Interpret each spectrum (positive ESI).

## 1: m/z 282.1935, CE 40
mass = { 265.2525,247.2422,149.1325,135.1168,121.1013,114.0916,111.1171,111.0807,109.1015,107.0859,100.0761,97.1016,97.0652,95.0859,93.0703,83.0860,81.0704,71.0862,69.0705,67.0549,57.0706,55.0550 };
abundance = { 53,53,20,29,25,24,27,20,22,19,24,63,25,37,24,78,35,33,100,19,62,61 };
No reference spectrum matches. Formula: undetermined. Low-mass fragments fit 149.1325 C11H17+, 135.1168 C10H15+, 121.1013 C9H13+, 111.1171 C8H15+, 109.1015 C8H13+, 107.0859 C8H11+, 97.1016 C7H13+, 95.0859 C7H11+, 93.0703 C7H9+, 83.0860 C6H11+, 81.0704 C6H9+, 71.0862 C5H11+, 69.0705 C5H9+, 67.0549 C5H7+, 57.0706 C4H9+, 55.0550 C4H7+. The spectrum may be mixed. RT 9.9 min.

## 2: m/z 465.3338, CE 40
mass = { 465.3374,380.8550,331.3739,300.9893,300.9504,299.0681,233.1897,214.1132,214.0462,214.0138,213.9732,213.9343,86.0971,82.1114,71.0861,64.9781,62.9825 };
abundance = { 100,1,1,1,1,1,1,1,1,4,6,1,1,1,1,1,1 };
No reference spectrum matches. Formula: undetermined. Low-mass fragments fit 86.0971 C5H12N+, 71.0861 C5H11+. Possible markers: 86.0971 (leucine or isoleucine immonium). RT 9.8 min.

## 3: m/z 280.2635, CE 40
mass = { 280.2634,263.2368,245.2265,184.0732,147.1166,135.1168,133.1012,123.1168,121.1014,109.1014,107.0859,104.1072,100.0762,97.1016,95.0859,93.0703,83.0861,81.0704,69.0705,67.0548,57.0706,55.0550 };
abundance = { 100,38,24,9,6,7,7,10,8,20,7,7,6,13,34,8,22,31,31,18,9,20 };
Tentatively the lipid FA 18:2 amide (C18H33NO, [M+H]+). RT 9.9 min.
Peak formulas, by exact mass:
280.2634: C18H34NO+ precursor
263.2368: C18H31O+ (loss of NH3)
245.2265: C18H29+ (loss of H2O + NH3)
147.1166: C11H15+
135.1168: C10H15+
133.1012: C10H13+
123.1168: C9H15+
121.1014: C9H13+
109.1014: C8H13+
107.0859: C8H11+
104.1072: C5H14NO+
100.0762: C5H10NO+
97.1016: C7H13+
95.0859: C7H11+
93.0703: C7H9+
83.0861: C6H11+
81.0704: C6H9+
69.0705: C5H9+
67.0548: C5H7+
57.0706: C4H9+
55.0550: C4H7+

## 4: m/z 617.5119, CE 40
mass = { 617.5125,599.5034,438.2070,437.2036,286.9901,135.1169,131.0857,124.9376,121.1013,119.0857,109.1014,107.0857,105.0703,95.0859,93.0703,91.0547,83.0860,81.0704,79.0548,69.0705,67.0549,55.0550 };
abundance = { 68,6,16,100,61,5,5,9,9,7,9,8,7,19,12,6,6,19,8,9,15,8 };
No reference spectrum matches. Formula: undetermined. Low-mass fragments fit 121.1013 C9H13+, 119.0857 C9H11+, 109.1014 C8H13+, 107.0857 C8H11+, 105.0703 C8H9+, 95.0859 C7H11+, 93.0703 C7H9+, 91.0547 C7H7+, 83.0860 C6H11+, 81.0704 C6H9+, 79.0548 C6H7+, 69.0705 C5H9+, 67.0549 C5H7+, 55.0550 C4H7+. The spectrum may be mixed. RT 9.8 min.

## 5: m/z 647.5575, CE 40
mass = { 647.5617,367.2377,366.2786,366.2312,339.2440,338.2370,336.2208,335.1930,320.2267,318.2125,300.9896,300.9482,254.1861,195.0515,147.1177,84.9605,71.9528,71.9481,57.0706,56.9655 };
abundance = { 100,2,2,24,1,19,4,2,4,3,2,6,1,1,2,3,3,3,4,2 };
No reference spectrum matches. Formula: undetermined. Low-mass fragments fit 147.1177 C11H15+, 57.0706 C4H9+. RT 9.8 min.

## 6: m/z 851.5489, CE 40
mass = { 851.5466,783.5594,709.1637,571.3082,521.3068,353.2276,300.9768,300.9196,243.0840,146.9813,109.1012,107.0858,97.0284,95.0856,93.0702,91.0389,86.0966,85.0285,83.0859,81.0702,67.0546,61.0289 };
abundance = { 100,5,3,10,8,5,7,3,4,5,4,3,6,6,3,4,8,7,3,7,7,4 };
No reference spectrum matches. Formula: undetermined. Low-mass fragments fit 109.1012 C8H13+, 107.0858 C8H11+, 95.0856 C7H11+, 93.0702 C7H9+, 91.0389 C3H7O3+, 86.0966 C5H12N+, 85.0285 C4H5O2+, 83.0859 C6H11+, 81.0702 C6H9+, 67.0546 C5H7+, 61.0289 C2H5O2+. RT 9.8 min.

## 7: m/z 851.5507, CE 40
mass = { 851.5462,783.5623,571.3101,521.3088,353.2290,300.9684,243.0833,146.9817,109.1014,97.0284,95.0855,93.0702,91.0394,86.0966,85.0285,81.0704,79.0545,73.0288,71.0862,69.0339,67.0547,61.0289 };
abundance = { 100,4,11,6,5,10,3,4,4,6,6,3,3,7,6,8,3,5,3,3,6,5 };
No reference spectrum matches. Formula: undetermined. Low-mass fragments fit 109.1014 C8H13+, 95.0855 C7H11+, 93.0702 C7H9+, 91.0394 C3H7O3+, 86.0966 C5H12N+, 85.0285 C4H5O2+, 81.0704 C6H9+, 79.0545 C6H7+, 73.0288 C3H5O2+, 71.0862 C5H11+, 69.0339 C4H5O+, 67.0547 C5H7+, 61.0289 C2H5O2+. Possible markers: 86.0966 (leucine or isoleucine immonium). RT 9.8 min.

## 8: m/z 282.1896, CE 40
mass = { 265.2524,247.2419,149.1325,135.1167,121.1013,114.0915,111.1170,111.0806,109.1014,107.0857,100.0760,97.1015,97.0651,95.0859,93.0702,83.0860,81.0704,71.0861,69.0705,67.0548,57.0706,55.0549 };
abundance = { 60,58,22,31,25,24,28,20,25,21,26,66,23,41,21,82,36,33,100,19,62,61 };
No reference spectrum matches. Formula candidates: C16H28NOS+, score 0.13. Low-mass fragments fit 149.1325 C11H17+, 135.1167 C10H15+, 121.1013 C9H13+, 114.0915 C6H12NO+, 111.1170 C8H15+, 111.0806 C7H11O+, 109.1014 C8H13+, 107.0857 C8H11+, 100.0760 C5H10NO+, 97.1015 C7H13+, 97.0651 C6H9O+, 95.0859 C7H11+, 93.0702 C7H9+, 83.0860 C6H11+, 81.0704 C6H9+, 71.0861 C5H11+, 69.0705 C5H9+, 67.0548 C5H7+, 57.0706 C4H9+, 55.0549 C4H7+. The spectrum may be mixed. RT 9.8 min.

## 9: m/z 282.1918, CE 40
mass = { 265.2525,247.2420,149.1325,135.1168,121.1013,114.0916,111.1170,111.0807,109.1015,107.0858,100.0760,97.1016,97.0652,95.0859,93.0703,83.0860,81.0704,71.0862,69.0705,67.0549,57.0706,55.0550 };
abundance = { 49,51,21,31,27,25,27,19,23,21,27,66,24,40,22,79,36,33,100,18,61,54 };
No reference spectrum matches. Formula candidates: C12H28NO6+, score 0.58. If C12H28NO6+: peaks explained: 149.1325 C11H17+, 135.1168 C10H15+, 121.1013 C9H13+, 111.1170 C8H15+, 111.0807 C7H11O+, 109.1015 C8H13+, 107.0858 C8H11+, 97.1016 C7H13+, 97.0652 C6H9O+, 95.0859 C7H11+, 93.0703 C7H9+, 83.0860 C6H11+, 81.0704 C6H9+, 71.0862 C5H11+, 69.0705 C5H9+, 67.0549 C5H7+, 57.0706 C4H9+, 55.0550 C4H7+. The spectrum may be mixed. RT 9.9 min.

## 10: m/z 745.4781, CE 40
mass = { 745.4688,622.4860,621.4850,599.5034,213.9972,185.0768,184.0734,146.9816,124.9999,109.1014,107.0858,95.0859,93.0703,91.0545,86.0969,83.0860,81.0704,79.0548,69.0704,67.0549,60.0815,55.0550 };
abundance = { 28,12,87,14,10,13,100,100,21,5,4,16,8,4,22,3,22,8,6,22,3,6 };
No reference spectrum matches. Formula: undetermined. Low-mass fragments fit 109.1014 C8H13+, 95.0859 C7H11+, 93.0703 C7H9+, 86.0969 C5H12N+, 81.0704 C6H9+, 79.0548 C6H7+, 69.0704 C5H9+, 67.0549 C5H7+, 55.0550 C4H7+. RT 9.8 min.

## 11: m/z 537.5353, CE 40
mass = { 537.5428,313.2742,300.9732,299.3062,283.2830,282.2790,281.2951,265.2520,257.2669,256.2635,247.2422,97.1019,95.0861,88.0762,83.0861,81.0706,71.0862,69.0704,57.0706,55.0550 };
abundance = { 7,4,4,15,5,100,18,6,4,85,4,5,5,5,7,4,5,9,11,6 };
C34H69N2O2+; most likely C34H68N2O2 as [M+H]+. No structure assigned. RT 9.8 min.
Peak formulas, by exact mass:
537.5428: C34H69N2O2+ precursor
299.3062: C18H39N2O+
282.2790: C18H36NO+
281.2951: C18H37N2+
265.2520: C18H33O+
256.2635: C16H34NO+
247.2422: C18H31+
97.1019: C7H13+
95.0861: C7H11+
88.0762: C4H10NO+
83.0861: C6H11+
81.0706: C6H9+
71.0862: C5H11+
69.0704: C5H9+
57.0706: C4H9+
55.0550: C4H7+
Possible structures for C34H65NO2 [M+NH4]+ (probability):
N-hexadecanoyloctadec-9-enamide, CCCCCCCCC=CCCCCCCCC(=O)NC(=O)CCCCCCCCCCCCCCC, p=15%
other, p=85%

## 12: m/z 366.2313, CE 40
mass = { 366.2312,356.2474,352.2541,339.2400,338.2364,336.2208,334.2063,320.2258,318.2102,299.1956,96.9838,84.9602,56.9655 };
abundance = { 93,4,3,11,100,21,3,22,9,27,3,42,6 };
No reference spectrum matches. Formula: undetermined. Losses from the precursor: CO to 338.2364, CH2O to 336.2208, CH2O2 to 320.2258. RT 9.8 min.

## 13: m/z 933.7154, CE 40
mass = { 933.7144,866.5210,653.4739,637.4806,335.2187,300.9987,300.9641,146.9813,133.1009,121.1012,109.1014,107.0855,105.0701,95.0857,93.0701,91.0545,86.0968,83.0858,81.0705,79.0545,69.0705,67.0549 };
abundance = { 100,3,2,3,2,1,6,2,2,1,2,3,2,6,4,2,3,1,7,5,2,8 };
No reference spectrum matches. Formula: undetermined. Low-mass fragments fit 133.1009 C10H13+, 121.1012 C9H13+, 109.1014 C8H13+, 107.0855 C8H11+, 105.0701 C8H9+, 95.0857 C7H11+, 93.0701 C7H9+, 91.0545 C7H7+, 86.0968 C5H12N+, 83.0858 C6H11+, 81.0705 C6H9+, 79.0545 C6H7+, 69.0705 C5H9+, 67.0549 C5H7+. Possible markers: 91.0545 (benzyl or tropylium), 86.0968 (leucine or isoleucine immonium). RT 9.8 min.

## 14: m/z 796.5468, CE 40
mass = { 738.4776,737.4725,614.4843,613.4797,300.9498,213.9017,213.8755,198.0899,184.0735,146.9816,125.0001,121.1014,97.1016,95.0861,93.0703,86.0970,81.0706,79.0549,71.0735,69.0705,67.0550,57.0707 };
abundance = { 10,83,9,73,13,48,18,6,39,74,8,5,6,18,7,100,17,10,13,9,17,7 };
Likely the lipid PC 34:2;O (C42H80NO9P, [M+Na]+). RT 9.8 min.
Peak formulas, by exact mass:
737.4725: C39H71NaO9P+ (loss of C3H9N)
146.9816: C2H5NaO4P+
121.1014: C9H13+
97.1016: C7H13+
95.0861: C7H11+
93.0703: C7H9+
86.0970: C5H12N+
81.0706: C6H9+
79.0549: C6H7+
69.0705: C5H9+
67.0550: C5H7+
57.0707: C4H9+

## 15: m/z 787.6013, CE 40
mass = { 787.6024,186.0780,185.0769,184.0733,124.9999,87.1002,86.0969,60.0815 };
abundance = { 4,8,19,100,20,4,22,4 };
Composition C44H85NO8P+; not identified further. What was isolated is the M+1 isotope of that ion. RT 9.8 min.

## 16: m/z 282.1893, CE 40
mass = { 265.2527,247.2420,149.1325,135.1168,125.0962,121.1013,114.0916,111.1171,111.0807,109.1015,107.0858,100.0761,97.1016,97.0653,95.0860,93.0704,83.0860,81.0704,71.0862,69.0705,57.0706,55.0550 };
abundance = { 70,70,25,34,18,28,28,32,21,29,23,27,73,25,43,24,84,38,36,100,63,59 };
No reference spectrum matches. Formula: undetermined. Low-mass fragments fit 149.1325 C11H17+, 135.1168 C10H15+, 121.1013 C9H13+, 114.0916 C6H12NO+, 111.1171 C8H15+, 111.0807 C7H11O+, 109.1015 C8H13+, 107.0858 C8H11+, 100.0761 C5H10NO+, 97.1016 C7H13+, 97.0653 C6H9O+, 95.0860 C7H11+, 93.0704 C7H9+, 83.0860 C6H11+, 81.0704 C6H9+, 71.0862 C5H11+, 69.0705 C5H9+, 57.0706 C4H9+, 55.0550 C4H7+. The spectrum may be mixed. RT 9.9 min.

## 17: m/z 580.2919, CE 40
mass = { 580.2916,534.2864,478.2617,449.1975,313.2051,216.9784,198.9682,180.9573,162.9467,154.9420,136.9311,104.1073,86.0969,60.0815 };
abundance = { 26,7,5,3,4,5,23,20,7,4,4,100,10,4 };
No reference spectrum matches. Formula: undetermined. Low-mass fragments fit 104.1073 C5H14NO+, 86.0969 C5H12N+. Possible markers: 104.1073 (choline). RT 9.8 min.

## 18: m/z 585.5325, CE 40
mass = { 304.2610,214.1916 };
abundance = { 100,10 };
Best ion formula, uncertain: C36H70N2NaO2+. RT 9.8 min.
Peak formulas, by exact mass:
304.2610: C18H35NNaO+

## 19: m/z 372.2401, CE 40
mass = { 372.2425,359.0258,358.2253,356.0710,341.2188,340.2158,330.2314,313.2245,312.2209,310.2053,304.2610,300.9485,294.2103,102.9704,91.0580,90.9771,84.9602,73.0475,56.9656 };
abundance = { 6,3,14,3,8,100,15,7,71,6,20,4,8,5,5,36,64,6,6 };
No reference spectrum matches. Formula: undetermined. Losses from the precursor: CH4O to 340.2158, C2H2O to 330.2314, C2H4O2 to 312.2209. RT 9.8 min.

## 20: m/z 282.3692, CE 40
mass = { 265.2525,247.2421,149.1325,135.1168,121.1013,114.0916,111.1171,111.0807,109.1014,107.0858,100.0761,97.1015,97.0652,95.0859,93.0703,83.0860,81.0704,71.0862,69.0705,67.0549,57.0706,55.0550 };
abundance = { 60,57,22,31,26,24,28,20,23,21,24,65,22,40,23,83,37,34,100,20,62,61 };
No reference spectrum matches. Formula: undetermined. Low-mass fragments fit 81.0704 C6H9+, 71.0862 C5H11+, 69.0705 C5H9+, 67.0549 C5H7+, 57.0706 C4H9+, 55.0550 C4H7+. RT 9.9 min.

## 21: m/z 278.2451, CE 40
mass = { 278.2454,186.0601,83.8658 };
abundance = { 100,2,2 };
Composition C16H33NNaO+; not identified further. This ion alone may not settle the call. RT 9.8 min.

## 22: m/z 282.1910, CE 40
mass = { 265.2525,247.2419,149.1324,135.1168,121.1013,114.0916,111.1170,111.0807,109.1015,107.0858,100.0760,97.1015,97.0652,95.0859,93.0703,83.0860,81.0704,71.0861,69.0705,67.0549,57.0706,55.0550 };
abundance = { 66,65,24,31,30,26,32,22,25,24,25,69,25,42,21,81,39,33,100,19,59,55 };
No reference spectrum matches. Formula candidates: C12H28NO6+, score 0.73. If C12H28NO6+: fragment formulas: 149.1324 C11H17+, 135.1168 C10H15+, 121.1013 C9H13+, 111.1170 C8H15+, 111.0807 C7H11O+, 109.1015 C8H13+, 107.0858 C8H11+, 97.1015 C7H13+, 97.0652 C6H9O+, 95.0859 C7H11+, 93.0703 C7H9+, 83.0860 C6H11+, 81.0704 C6H9+, 71.0861 C5H11+, 69.0705 C5H9+, 67.0549 C5H7+, 57.0706 C4H9+, 55.0550 C4H7+. The spectrum may be mixed. RT 9.9 min.

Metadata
Source: Triticum aestivum
Mass spectrometer: Thermo Q Exactive HF-X Orbitrap
Method: positive polarity, C18
Material: grain
Strain: Zhoumai 22
Extract: 80% methanol
Run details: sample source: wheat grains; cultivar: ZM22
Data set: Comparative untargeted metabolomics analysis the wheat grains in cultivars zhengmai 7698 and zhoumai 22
